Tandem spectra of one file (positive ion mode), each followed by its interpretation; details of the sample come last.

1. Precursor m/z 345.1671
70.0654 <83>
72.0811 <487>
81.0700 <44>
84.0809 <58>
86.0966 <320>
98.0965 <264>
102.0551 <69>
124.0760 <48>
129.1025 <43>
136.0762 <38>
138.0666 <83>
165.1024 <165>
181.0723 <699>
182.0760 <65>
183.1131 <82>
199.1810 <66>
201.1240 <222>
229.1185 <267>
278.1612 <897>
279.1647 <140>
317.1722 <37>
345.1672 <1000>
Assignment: [M+H]+ of C16H20N6O3; a weak lead is CC1CCN(C(=O)CC#N)CC1N(C)c1ncnc2[nH]c(O)c(O)c12 or something close to it. RT 80 s.
Assigned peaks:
  70.0654 = C4H8N+
  72.0811 = C4H10N+
  81.0700 = C6H9+
  84.0809 = C5H10N+
  86.0966 = C5H12N+
  98.0965 = C6H12N+
  102.0551 = C4H8NO2+
  124.0760 = C7H10NO+
  129.1025 = C6H13N2O+
  136.0762 = C8H10NO+
  138.0666 = C6H8N3O+
  165.1024 = C9H13N2O+
  181.0723 = C7H9N4O2+
  183.1131 = C9H15N2O2+
  201.1240 = C9H17N2O3+
  278.1612 = C13H20N5O2+ (loss of C3HNO)
  317.1722 = C15H21N6O2+ (loss of CO)
  345.1672 = C16H21N6O3+ (precursor)
Candidates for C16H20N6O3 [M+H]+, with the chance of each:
  CC1CCN(C(=O)CC#N)CC1N(C)c1ncnc2[nH]c(O)c(O)c12, p=7%
  CC1CCN(C(=O)CC#N)CC1N(C)c1nc(=O)[nH]c2[nH]cc(O)c12, p=4%
  other, p=89%

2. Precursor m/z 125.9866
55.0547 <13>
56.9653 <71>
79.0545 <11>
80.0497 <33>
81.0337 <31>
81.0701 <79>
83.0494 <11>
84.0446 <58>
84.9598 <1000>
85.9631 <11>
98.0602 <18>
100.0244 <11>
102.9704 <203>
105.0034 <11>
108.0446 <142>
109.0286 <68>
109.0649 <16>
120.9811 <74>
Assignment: Reads as calcium adduct ion (CaC3H4NO2+). RT 80 s.

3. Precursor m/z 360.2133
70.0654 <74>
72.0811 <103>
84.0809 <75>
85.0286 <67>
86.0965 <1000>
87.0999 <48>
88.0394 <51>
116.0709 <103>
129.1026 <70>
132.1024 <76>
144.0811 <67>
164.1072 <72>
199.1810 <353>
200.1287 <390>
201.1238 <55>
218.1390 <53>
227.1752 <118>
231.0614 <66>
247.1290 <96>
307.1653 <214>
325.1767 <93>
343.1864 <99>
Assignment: [M+H]+ of C16H29N3O6; a weak lead is Leu-Leu-Asp, CC(C)CC(N)C(=O)NC(CC(C)C)C(=O)NC(CC(=O)O)C(=O)O or something close to it. RT 81 s.
Assigned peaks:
  70.0654 = C4H8N+
  72.0811 = C4H10N+
  84.0809 = C5H10N+
  85.0286 = C4H5O2+
  86.0965 = C5H12N+
  88.0394 = C3H6NO2+
  116.0709 = C5H10NO2+
  129.1026 = C6H13N2O+
  132.1024 = C6H14NO2+
  144.0811 = C10H10N+
  164.1072 = C10H14NO+
  199.1810 = C11H23N2O+
  200.1287 = C10H18NO3+
  201.1238 = C9H17N2O3+
  218.1390 = C10H20NO4+
  227.1752 = C12H23N2O2+
  231.0614 = C8H11N2O6+
  247.1290 = C10H19N2O5+
  307.1653 = C16H23N2O4+ (loss of 2 H2O + NH3)
  325.1767 = C16H25N2O5+ (loss of H2O + NH3)
  343.1864 = C16H27N2O6+ (loss of NH3)
Candidates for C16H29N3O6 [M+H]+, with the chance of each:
  Leu-Leu-Asp, CC(C)CC(N)C(=O)NC(CC(C)C)C(=O)NC(CC(=O)O)C(=O)O, p=30%
  Leu-Ile-Asp, CCC(C)C(NC(=O)C(N)CC(C)C)C(=O)NC(CC(=O)O)C(=O)O, p=7%
  Ile-Leu-Asp, CCC(C)C(N)C(=O)NC(CC(C)C)C(=O)NC(CC(=O)O)C(=O)O, p=5%
  Ile-Ile-Asp, CCC(C)C(N)C(=O)NC(C(=O)NC(CC(=O)O)C(=O)O)C(C)CC, p=5%
  other, p=53%

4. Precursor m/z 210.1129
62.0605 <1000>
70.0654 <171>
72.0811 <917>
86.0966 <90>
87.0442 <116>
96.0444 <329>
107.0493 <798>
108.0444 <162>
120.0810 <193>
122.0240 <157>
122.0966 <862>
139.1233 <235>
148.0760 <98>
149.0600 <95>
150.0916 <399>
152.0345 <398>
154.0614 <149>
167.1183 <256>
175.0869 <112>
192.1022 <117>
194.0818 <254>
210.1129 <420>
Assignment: Composition C11H16NO3+; not identified further. A better scan would help confirm this. RT 81 s.
Assigned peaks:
  62.0605 = C2H8NO+
  70.0654 = C4H8N+
  72.0811 = C4H10N+
  86.0966 = C5H12N+
  87.0442 = C4H7O2+
  96.0444 = C5H6NO+
  107.0493 = C7H7O+
  108.0444 = C6H6NO+
  120.0810 = C8H10N+ (loss of C3H6O3)
  122.0240 = C6H4NO2+ (loss of C5H12O)
  122.0966 = C8H12N+ (loss of C3H4O3)
  148.0760 = C9H10NO+ (loss of C2H6O2)
  149.0600 = C9H9O2+ (loss of C2H7NO)
  150.0916 = C9H12NO+ (loss of C2H4O2)
  152.0345 = C7H6NO3+ (loss of C4H10)
  192.1022 = C11H14NO2+ (loss of H2O)
  194.0818 = C10H12NO3+ (loss of CH4)
  210.1129 = C11H16NO3+ (precursor)

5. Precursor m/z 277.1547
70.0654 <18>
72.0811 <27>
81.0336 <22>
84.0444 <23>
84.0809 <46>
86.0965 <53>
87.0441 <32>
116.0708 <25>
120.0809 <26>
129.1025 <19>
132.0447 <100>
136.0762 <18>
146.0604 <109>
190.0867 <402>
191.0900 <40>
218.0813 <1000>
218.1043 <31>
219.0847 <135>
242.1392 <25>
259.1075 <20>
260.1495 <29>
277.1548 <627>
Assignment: Tentative composition C15H21N2O3+. RT 82 s.
Assigned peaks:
  84.0809 = C5H10N+
  86.0965 = C5H12N+
  132.0447 = C8H6NO+
  146.0604 = C9H8NO+
  190.0867 = C11H12NO2+ (loss of C4H9NO)
  218.0813 = C12H12NO3+ (loss of C3H9N)
  277.1548 = C15H21N2O3+ (precursor)
Candidates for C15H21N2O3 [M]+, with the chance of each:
  C[N+](C)(C)CCOC(=O)CC1C(=O)Nc2ccccc21 (in silico), p=13%
  other, p=87%

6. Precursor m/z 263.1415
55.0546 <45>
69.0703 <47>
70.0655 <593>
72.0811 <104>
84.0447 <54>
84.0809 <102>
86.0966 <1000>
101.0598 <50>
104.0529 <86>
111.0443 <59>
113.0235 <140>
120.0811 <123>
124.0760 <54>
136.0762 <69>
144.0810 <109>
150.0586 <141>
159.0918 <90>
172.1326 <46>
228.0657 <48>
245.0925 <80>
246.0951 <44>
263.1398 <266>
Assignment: [M+H]+ of C11H22N2O3S; a weak lead is Leu-met, CSCCC(NC(=O)C(N)CC(C)C)C(=O)O or something close to it. Class: Carboxylic acids and derivatives. RT 84 s.
Assigned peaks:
  55.0546 = C4H7+
  69.0703 = C5H9+
  70.0655 = C4H8N+
  72.0811 = C4H10N+
  84.0447 = C4H6NO+
  84.0809 = C5H10N+
  86.0966 = C5H12N+
  101.0598 = C5H9O2+
  104.0529 = C4H10NS+
  111.0443 = C6H7O2+
  113.0235 = C5H5O3+
  120.0811 = C8H10N+
  124.0760 = C7H10NO+
  136.0762 = C8H10NO+
  144.0810 = C10H10N+
  150.0586 = C5H12NO2S+
  159.0918 = C10H11N2+
  172.1326 = C9H18NO2+ (loss of C2H5NOS)
  263.1398 = C11H23N2O3S+ (precursor)

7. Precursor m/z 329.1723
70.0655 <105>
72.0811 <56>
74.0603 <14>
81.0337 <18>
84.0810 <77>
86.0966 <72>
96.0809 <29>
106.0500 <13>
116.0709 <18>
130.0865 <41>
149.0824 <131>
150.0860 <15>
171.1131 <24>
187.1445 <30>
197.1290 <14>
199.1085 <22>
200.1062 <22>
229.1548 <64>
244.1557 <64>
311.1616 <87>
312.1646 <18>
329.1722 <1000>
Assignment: Likely formula C16H20N6O2 ([M+H]+, ion C16H21N6O2+). RT 85 s.
Assigned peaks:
  70.0655 = C4H8N+
  72.0811 = C4H10N+
  74.0603 = C3H8NO+
  81.0337 = C5H5O+
  84.0810 = C5H10N+
  86.0966 = C5H12N+
  96.0809 = C6H10N+
  116.0709 = C5H10NO2+
  130.0865 = C6H12NO2+
  149.0824 = C7H9N4+
  171.1131 = C8H15N2O2+
  197.1290 = C10H17N2O2+
  200.1062 = C11H12N4+•
  244.1557 = C13H18N5+ (loss of C3H3NO2)
  311.1616 = C16H19N6O+ (loss of H2O)
  329.1722 = C16H21N6O2+ (precursor)

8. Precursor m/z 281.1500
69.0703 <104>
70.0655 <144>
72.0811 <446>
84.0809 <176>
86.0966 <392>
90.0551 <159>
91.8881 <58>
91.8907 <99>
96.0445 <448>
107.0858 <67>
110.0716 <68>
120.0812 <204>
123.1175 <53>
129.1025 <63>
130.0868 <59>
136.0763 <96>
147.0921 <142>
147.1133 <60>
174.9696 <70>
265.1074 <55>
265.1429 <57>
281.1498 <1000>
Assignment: Likely formula C14H20N2O4 ([M+H]+, ion C14H21N2O4+). RT 85 s.
Assigned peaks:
  69.0703 = C5H9+
  70.0655 = C4H8N+
  72.0811 = C4H10N+
  84.0809 = C5H10N+
  86.0966 = C5H12N+
  90.0551 = C3H8NO2+
  96.0445 = C5H6NO+
  107.0858 = C8H11+
  120.0812 = C8H10N+
  123.1175 = C9H15+
  129.1025 = C6H13N2O+
  130.0868 = C6H12NO2+
  136.0763 = C8H10NO+
  147.0921 = C9H11N2+
  147.1133 = C6H15N2O2+
  281.1498 = C14H21N2O4+ (precursor)

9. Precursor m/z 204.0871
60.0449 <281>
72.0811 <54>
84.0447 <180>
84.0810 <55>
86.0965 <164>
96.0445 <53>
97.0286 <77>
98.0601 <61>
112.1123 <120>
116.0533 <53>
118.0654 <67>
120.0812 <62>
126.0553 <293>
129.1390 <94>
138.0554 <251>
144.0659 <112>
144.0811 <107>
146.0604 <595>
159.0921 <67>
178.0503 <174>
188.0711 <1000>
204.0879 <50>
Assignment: Tentative composition C8H14NO5+. Much of the strong signal is not assigned to this ion. RT 86 s.

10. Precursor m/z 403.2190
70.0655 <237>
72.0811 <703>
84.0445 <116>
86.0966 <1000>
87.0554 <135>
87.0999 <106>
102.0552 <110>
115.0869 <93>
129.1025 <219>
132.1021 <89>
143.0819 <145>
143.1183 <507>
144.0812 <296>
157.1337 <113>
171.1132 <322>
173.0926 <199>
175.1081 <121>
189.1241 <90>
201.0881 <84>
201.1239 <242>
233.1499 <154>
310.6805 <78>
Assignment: Tentative composition C17H31N4O7+. RT 86 s.
Assigned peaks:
  70.0655 = C4H8N+
  72.0811 = C4H10N+
  84.0445 = C4H6NO+
  86.0966 = C5H12N+
  87.0554 = C3H7N2O+
  102.0552 = C4H8NO2+
  115.0869 = C5H11N2O+
  129.1025 = C6H13N2O+
  132.1021 = C6H14NO2+
  143.0819 = C6H11N2O2+
  143.1183 = C7H15N2O+
  144.0812 = C10H10N+
  157.1337 = C8H17N2O+
  171.1132 = C8H15N2O2+
  173.0926 = C7H13N2O3+
  175.1081 = C7H15N2O3+
  189.1241 = C8H17N2O3+
  201.0881 = C8H13N2O4+
  201.1239 = C9H17N2O3+
  233.1499 = C10H21N2O4+

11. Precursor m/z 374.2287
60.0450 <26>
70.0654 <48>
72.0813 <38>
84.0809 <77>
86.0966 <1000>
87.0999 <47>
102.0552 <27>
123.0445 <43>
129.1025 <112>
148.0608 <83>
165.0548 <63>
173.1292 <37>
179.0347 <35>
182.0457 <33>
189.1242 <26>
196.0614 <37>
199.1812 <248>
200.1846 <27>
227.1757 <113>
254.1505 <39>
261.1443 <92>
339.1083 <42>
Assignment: [M+H]+ of C17H31N3O6; a weak lead is Ile-Ile-Glu, CCC(C)C(N)C(=O)NC(C(=O)NC(CCC(=O)O)C(=O)O)C(C)CC or something close to it. RT 87 s.
Assigned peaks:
  70.0654 = C4H8N+
  84.0809 = C5H10N+
  86.0966 = C5H12N+
  123.0445 = C7H7O2+
  129.1025 = C6H13N2O+
  148.0608 = C5H10NO4+
  165.0548 = C9H9O3+
  199.1812 = C11H23N2O+
  227.1757 = C12H23N2O2+
  261.1443 = C11H21N2O5+
Candidates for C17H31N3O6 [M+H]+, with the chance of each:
  Ile-Ile-Glu, CCC(C)C(N)C(=O)NC(C(=O)NC(CCC(=O)O)C(=O)O)C(C)CC, p=16%
  Leu-Leu-Glu, CC(C)CC(N)C(=O)NC(CC(C)C)C(=O)NC(CCC(=O)O)C(=O)O, p=10%
  Ile-Leu-Glu, CCC(C)C(N)C(=O)NC(CC(C)C)C(=O)NC(CCC(=O)O)C(=O)O, p=7%
  Leu-Ile-Glu, CCC(C)C(NC(=O)C(N)CC(C)C)C(=O)NC(CCC(=O)O)C(=O)O, p=5%
  other, p=62%

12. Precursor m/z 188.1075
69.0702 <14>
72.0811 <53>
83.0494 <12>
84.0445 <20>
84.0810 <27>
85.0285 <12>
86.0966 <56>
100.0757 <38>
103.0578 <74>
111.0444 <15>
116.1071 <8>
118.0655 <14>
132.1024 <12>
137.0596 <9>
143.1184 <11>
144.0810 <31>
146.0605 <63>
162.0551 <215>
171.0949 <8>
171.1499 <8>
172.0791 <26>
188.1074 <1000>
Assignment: Tentative composition C12H14NO+. A better scan would help confirm this. RT 88 s.

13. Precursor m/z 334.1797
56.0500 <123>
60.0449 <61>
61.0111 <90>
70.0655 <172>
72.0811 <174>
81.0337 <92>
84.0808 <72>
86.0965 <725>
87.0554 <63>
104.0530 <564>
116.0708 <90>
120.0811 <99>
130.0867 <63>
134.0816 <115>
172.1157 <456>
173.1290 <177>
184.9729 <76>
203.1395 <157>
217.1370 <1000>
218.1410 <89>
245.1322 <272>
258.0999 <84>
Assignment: [M+H]+ of C14H27N3O4S; a weak lead is Met-Leu-Ala, CSCCC(N)C(=O)NC(CC(C)C)C(=O)NC(C)C(=O)O or something close to it. RT 88 s.
Assigned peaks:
  56.0500 = C3H6N+
  60.0449 = C2H6NO+
  61.0111 = C2H5S+
  70.0655 = C4H8N+
  72.0811 = C4H10N+
  81.0337 = C5H5O+
  84.0808 = C5H10N+
  86.0965 = C5H12N+
  87.0554 = C3H7N2O+
  104.0530 = C4H10NS+
  116.0708 = C5H10NO2+
  120.0811 = C8H10N+
  130.0867 = C6H12NO2+
  134.0816 = C5H12NO3+
  172.1157 = C9H18NS+
  173.1290 = C8H17N2O2+
  203.1395 = C9H19N2O3+
  217.1370 = C10H21N2OS+
  245.1322 = C11H21N2O2S+ (loss of C3H7NO2)
Candidates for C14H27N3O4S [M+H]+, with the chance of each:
  Met-Leu-Ala, CSCCC(N)C(=O)NC(CC(C)C)C(=O)NC(C)C(=O)O, p=13%
  Met-Ile-Ala, CCC(C)C(NC(=O)C(N)CCSC)C(=O)NC(C)C(=O)O, p=9%
  other, p=78%

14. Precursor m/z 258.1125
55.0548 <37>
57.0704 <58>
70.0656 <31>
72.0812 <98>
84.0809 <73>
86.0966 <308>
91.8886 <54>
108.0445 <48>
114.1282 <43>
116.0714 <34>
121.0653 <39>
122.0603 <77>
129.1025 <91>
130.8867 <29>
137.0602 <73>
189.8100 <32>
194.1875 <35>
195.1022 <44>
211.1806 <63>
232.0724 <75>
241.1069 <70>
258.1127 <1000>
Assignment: Tentative composition C15H16NO3+. A better scan would help confirm this. RT 89 s.

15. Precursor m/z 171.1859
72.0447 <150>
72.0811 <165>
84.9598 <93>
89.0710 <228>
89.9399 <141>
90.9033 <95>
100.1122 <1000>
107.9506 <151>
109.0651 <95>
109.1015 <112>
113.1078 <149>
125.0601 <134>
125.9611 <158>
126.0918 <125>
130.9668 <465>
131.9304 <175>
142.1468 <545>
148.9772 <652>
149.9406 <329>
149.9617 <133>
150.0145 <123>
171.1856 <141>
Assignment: Composition C10H23N2+; not identified further. A better scan would help confirm this. Much of the strong signal is not assigned to this ion. RT 90 s.

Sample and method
Species: Homo sapiens
Instrument: Q Exactive
Preparation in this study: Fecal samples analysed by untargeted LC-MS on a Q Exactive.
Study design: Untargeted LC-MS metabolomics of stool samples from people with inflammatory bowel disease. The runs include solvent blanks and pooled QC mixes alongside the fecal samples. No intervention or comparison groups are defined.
Material: feces
Clinical group: inflammatory bowel disease
Title: IBD Stool Samples Metabolomics
MassIVE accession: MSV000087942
